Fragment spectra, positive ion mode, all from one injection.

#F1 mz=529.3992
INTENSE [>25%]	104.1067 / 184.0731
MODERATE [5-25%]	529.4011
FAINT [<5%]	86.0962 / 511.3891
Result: Candidate ion formulas, none certain: C32H53N2O4+, score 0.73. Under C32H53N2O4+: fragments: 511.3891 C32H51N2O3+, 104.1067 C5H14NO+, 86.0962 C5H12N+. Retention time: 23.1 min.

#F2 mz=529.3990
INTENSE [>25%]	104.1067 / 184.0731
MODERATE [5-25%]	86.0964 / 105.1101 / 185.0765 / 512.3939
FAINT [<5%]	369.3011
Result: Fragments with one fitting formula: 104.1067 C5H14NO+, 86.0964 C5H12N+. Candidate ion formulas, none certain: C32H53N2O4+, score 0.18. Retention time: 23.2 min.

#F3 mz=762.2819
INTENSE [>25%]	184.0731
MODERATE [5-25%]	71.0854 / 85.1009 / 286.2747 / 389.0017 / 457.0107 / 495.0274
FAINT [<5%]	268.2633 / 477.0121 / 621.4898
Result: Fragments with one fitting formula: 85.1009 C6H13+, 71.0854 C5H11+. Retention time: 23.2 min.

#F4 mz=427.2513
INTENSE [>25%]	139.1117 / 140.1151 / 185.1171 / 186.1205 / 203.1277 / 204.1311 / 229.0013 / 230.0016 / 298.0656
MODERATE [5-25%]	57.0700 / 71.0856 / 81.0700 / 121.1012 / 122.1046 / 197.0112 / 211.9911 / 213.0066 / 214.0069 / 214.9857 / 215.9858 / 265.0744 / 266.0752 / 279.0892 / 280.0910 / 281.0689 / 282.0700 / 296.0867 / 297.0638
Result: Fragments with one fitting formula: 139.1117 C9H15O+, 121.1012 C9H13+, 81.0700 C6H9+, 71.0856 C5H11+, 57.0700 C4H9+. Retention time: 23.2 min.

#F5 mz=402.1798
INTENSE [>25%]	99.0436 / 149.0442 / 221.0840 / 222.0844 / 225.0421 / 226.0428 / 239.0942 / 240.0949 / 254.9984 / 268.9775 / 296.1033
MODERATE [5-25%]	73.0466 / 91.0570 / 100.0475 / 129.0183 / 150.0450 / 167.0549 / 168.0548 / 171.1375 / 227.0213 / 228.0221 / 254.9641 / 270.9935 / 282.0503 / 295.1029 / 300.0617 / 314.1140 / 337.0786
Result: Fragments with one fitting formula: 171.1375 C10H19O2+, 168.0548 C10H6N3+, 149.0442 C5H9O5+, 129.0183 C5H5O4+, 99.0436 C5H7O2+. Retention time: 23.2 min.

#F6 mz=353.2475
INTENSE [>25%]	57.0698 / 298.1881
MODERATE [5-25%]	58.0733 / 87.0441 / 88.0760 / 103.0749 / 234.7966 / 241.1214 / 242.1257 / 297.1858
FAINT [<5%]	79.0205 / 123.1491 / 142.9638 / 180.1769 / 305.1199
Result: The ion is C24H33O2+. A better scan would help confirm this. Retention time: 23.2 min.

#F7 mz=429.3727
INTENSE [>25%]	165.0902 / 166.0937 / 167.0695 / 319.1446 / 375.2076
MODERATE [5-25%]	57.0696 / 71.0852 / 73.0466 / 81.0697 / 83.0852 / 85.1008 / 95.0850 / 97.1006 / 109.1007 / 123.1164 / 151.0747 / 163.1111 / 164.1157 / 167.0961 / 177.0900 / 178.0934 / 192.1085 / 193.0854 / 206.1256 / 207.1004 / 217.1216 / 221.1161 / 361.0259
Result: Ion formula probably C29H49O2+. Much of the strong signal is not assigned to this ion. Retention time: 23.2 min.

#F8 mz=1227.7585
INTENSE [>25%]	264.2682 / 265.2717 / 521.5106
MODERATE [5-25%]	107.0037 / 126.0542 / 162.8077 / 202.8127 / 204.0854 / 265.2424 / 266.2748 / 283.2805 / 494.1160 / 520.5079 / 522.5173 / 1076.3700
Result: Likely formula C60H110N2O23 ([M+H]+, ion C60H111N2O23+). Much of the strong signal is not assigned to this ion. Retention time: 23.2 min.

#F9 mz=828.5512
INTENSE [>25%]	184.0733
MODERATE [5-25%]	86.0964 [C5H12N+] / 146.9817 [C2H5NaO4P+] / 250.2529 [C17H32N+] / 646.4887 / 647.4919
FAINT [<5%]	124.9999 / 771.4833
Result: Ion formula probably C46H80NNaO8P+. Retention time: 23.2 min.

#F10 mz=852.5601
INTENSE [>25%]	184.0725 [C5H15NO4P+] / 575.5026 [C37H67O4+]
MODERATE [5-25%]	81.0697 [C6H9+] / 95.0851 [C7H11+] / 239.2381 / 526.7724 / 600.9059 / 669.4831 [C38H70O7P+ (loss of C5H13NO6)] / 714.7048
FAINT [<5%]	103.8536
Result: Ion formula probably C43H83NO13P+. Likely class: Glycerophospholipids. Retention time: 23.2 min.

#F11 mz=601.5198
INTENSE [>25%]	67.0541 [C5H7+] / 81.0697 [C6H9+] / 83.0853 [C6H11+] / 95.0853 [C7H11+] / 109.1009 [C8H13+] / 121.1008 [C9H13+] / 601.5183 [C39H69O4+ precursor]
MODERATE [5-25%]	69.0697 [C5H9+] / 71.0855 [C5H11+] / 79.0542 [C6H7+] / 91.0541 [C7H7+] / 93.0696 [C7H9+] / 97.1011 [C7H13+] / 107.0850 [C8H11+] / 111.1165 [C8H15+] / 123.1167 [C9H15+] / 133.1012 [C10H13+] / 135.1164 [C10H15+] / 137.1335 / 149.1324 [C11H17+] / 161.1329 [C12H17+] / 163.1480 [C12H19+] / 175.1489 / 247.2429 / 263.2373 / 265.2522 [C18H33O+]
FAINT [<5%]	151.1486 [C11H19+] / 153.1264 [C10H17O+]
Result: Likely formula C39H70O5 ([M+H-H2O]+, ion C39H69O4+). Retention time: 23.2 min.

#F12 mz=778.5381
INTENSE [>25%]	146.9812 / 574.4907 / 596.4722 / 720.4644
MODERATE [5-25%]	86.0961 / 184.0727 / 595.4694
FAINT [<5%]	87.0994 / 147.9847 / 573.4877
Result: Tentatively the lipid PC 36:6 (C44H76NO8P, [M+H]+). Retention time: 23.2 min.

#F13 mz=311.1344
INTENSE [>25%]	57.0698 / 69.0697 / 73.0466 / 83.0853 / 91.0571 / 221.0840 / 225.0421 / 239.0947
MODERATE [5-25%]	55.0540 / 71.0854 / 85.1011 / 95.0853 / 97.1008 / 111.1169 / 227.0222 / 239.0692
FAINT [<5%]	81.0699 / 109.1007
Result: Reads as siloxane background ion. Retention time: 23.2 min.

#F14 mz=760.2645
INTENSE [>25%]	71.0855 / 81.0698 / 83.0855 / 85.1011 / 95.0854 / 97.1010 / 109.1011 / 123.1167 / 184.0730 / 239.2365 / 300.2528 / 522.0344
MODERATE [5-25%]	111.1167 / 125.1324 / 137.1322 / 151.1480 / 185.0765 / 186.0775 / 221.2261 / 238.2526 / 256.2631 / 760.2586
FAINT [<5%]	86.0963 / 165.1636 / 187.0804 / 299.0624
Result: Fragments with one fitting formula: 151.1480 C11H19+, 137.1322 C10H17+, 125.1324 C9H17+, 123.1167 C9H15+, 111.1167 C8H15+, 109.1011 C8H13+, 97.1010 C7H13+, 95.0854 C7H11+, 85.1011 C6H13+, 83.0855 C6H11+, 81.0698 C6H9+, 71.0855 C5H11+. Retention time: 23.2 min.

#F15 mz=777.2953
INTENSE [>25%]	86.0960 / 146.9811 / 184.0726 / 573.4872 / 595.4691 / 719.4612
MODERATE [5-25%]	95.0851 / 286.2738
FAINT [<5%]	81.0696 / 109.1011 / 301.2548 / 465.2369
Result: Fragments with one fitting formula: 95.0851 C7H11+, 86.0960 C5H12N+. Retention time: 23.3 min.

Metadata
Sample origin: Homo sapiens
Instrument: Orbitrap Eclipse
Study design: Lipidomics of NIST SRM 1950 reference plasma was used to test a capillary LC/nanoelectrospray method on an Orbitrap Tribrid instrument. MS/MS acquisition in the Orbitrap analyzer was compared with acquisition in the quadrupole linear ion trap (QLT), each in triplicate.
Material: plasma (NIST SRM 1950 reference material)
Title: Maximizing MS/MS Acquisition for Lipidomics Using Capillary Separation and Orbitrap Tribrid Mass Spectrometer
Tags: lipidomics, nanoLC, tribrid instrument
